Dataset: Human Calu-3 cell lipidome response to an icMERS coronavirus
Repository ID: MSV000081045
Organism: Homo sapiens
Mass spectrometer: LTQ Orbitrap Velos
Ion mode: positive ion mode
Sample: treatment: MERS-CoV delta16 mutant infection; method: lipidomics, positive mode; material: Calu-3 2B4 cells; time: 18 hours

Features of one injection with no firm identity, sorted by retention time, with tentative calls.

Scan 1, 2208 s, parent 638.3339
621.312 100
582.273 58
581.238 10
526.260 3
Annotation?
Tentative composition C33H54NO7P2+. Another ion of the same compound would help confirm this. (p = 0.80).
Annotated peaks: 582.273 C29H46NO7P2+ loss of C4H8; 621.312 C33H51O7P2+ loss of NH3

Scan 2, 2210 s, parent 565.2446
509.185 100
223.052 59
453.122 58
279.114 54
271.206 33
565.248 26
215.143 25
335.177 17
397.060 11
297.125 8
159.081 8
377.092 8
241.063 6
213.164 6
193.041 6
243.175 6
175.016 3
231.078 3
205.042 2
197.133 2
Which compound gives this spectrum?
Tentative composition C29H43O7P2+. (p = 0.58).
Annotated peaks: 159.081 C11H11O+; 213.164 C16H21+; 215.143 C15H19O+; 223.052 C11H12O3P+; 241.063 C11H14O4P+; 243.175 C17H23O+; 271.206 C19H27O+; 279.114 C15H20O3P+; 297.125 C15H22O4P+; 335.177 C19H28O3P+; 377.092 C15H23O7P2+; 397.060 C17H19O7P2+; 453.122 C21H27O7P2+; 509.185 C25H35O7P2+ loss of C4H8; 565.248 C29H43O7P2+ (precursor)

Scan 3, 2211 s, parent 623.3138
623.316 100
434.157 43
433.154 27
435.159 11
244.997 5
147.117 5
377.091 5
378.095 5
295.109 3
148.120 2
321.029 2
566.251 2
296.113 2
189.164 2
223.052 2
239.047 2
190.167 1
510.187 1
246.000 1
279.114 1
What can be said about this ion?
Tentative composition C33H51O7P2+. The selected precursor is its M+2 isotope peak.

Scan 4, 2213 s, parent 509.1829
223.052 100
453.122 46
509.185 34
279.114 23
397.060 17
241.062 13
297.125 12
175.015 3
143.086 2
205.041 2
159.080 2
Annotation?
Likely metal adduct ion. (p = 0.66)

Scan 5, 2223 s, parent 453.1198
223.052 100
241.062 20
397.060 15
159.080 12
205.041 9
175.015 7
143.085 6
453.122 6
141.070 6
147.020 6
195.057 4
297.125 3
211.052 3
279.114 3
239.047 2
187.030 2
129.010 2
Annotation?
Mass differences fit C4H8 to 397.060. Low-mass fragments fit 143.085 C11H11+, 141.070 C11H9+. Tentative formulas, best first: C21H27O7P2+ (100% of fragment height). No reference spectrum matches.

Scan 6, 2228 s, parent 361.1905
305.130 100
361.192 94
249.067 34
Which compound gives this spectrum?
Tentative composition C21H30O3P+. Likely class: Benzene and substituted derivatives. (p = 0.63).
Annotated peaks: 249.067 C13H14O3P+; 305.130 C17H22O3P+ loss of C4H8; 361.192 C21H30O3P+ (precursor)
Structure candidates for C21H29O3P [M+H]+, most likely first: CC(C)(C)c1ccc(OP(C)(=O)Oc2ccc(C(C)(C)C)cc2)cc1 (19%); CC(C)(C)c1ccccc1OP(C)(=O)Oc1ccccc1C(C)(C)C (in silico) (3%); other (78%)

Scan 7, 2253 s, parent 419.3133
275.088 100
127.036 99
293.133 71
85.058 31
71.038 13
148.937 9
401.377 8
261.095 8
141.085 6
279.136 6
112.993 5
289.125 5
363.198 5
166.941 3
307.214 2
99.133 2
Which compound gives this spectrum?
Ion formula C26H43O4+; adduct and structure open. This scan alone may not settle the call. Much of the strong signal is not assigned to this ion.

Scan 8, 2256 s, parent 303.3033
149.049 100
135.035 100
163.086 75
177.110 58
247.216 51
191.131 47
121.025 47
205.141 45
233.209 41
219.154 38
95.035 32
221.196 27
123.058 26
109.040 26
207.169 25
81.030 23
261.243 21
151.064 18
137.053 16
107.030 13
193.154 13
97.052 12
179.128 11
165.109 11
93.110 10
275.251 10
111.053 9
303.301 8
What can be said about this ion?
Ion formula C22H39+; adduct and structure open. This scan alone may not settle the call. Much of the strong signal is not assigned to this ion.

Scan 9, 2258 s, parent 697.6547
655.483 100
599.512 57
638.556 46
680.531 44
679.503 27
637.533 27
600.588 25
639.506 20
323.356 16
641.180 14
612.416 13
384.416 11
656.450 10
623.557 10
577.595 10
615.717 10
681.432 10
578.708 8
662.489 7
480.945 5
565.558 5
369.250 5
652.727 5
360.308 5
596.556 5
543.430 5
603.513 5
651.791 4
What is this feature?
Ion formula C44H86N2NaO2+; adduct and structure open. Another ion of the same compound would help confirm this. Much of the strong signal is not assigned to this ion.

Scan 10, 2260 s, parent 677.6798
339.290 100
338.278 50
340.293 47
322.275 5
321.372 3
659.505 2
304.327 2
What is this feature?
Tentative composition C44H87N2O2+. The selected precursor is its M+2 isotope peak.

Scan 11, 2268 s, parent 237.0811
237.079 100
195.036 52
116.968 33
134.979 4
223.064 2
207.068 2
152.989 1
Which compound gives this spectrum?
Likely calcium adduct ion: CaC8H21O3S+. (p = 0.93)

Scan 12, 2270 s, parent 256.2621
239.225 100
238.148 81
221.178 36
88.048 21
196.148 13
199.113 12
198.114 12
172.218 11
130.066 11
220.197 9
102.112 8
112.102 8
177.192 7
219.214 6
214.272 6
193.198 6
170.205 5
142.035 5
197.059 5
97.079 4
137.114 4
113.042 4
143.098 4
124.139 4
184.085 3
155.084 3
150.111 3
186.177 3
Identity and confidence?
Tentative composition C16H34NO+. Much of the strong signal is not assigned to this ion.

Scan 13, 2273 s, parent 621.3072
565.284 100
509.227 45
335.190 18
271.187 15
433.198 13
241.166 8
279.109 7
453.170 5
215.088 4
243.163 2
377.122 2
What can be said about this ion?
Ion C33H51O7P2+, likely [M+H]+ of C33H50O7P2; structure open. This scan alone may not settle the call. (p = 0.89).
Annotated peaks: 335.190 C16H33O3P2+; 565.284 C30H47O6P2+ loss of C3H4O
Structure candidates for C33H50O7P2 [M+H]+, most likely first: CC(C)(C)c1ccc(OP2OCC3(CO2)COP(=O)(Oc2ccc(C(C)(C)C)cc2C(C)(C)C)OC3)c(C(C)(C)C)c1 (29%); CC(C)(C)c1ccc(OP2(=O)OCC3(CO2)COP(=O)(c2ccc(C(C)(C)C)cc2C(C)(C)C)OC3)c(C(C)(C)C)c1 (in silico) (3%); other (68%)

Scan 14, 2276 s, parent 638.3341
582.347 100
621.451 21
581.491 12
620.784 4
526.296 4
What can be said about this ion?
Tentative composition C33H54NO7P2+. Another ion of the same compound would help confirm this. (p = 0.83).
Annotated peaks: 582.347 C31H54NO5P2+ loss of C2O2

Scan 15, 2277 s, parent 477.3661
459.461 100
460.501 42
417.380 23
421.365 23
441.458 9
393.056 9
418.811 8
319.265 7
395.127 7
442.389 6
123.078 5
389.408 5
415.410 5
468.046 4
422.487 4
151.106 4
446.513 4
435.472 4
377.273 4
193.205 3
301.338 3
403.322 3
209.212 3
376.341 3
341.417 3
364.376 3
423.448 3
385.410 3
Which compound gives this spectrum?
Tentative composition C28H49N2O4+. This scan alone may not settle the call.

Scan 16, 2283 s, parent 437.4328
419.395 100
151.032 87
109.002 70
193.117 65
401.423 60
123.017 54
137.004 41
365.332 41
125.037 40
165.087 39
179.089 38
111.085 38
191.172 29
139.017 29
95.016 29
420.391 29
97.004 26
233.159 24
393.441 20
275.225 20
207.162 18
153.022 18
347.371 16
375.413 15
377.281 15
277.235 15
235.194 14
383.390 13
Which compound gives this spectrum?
Ion formula C29H57O2+; adduct and structure open. This scan alone may not settle the call. Much of the strong signal is not assigned to this ion.

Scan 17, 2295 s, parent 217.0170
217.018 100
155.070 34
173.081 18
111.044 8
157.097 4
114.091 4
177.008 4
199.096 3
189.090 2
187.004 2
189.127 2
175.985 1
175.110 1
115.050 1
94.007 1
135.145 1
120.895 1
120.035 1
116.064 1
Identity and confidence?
Low-mass fragments fit 111.044 C6H7O2+. No confident formula. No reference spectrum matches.

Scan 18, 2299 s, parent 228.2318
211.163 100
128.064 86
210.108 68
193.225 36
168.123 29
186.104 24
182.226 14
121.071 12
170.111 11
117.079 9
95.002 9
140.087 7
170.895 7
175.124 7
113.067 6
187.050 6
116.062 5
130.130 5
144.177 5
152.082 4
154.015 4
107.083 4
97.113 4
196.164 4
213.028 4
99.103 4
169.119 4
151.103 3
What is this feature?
Tentative composition C14H30NO+. This scan alone may not settle the call. Much of the strong signal is not assigned to this ion.

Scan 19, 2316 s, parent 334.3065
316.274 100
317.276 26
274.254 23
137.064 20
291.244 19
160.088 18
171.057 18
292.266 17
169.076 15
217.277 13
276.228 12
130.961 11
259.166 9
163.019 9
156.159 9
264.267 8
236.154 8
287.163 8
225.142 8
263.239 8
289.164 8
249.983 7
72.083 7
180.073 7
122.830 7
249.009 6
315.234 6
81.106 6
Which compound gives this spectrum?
Tentative composition C20H41NNaO+. Another ion of the same compound would help confirm this.
